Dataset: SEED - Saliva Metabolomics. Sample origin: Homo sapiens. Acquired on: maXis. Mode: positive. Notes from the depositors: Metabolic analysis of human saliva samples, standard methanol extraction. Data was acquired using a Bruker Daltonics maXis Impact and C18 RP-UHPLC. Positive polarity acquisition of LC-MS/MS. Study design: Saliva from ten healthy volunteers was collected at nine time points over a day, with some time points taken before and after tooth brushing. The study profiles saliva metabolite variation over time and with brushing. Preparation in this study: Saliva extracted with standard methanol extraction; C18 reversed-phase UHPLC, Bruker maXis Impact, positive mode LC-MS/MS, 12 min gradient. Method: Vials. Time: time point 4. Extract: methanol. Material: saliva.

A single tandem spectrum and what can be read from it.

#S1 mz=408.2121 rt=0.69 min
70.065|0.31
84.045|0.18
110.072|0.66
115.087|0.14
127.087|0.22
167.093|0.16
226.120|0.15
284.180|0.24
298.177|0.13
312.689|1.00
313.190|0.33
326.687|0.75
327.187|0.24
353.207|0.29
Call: Low-mass fragments fit 115.087 C5H11N2O+, 84.045 C4H6NO+, 70.065 C4H8N+. Often a marker: 84.045 (glutamate or glutamine fragment), 70.065 (proline immonium); isomers are possible.
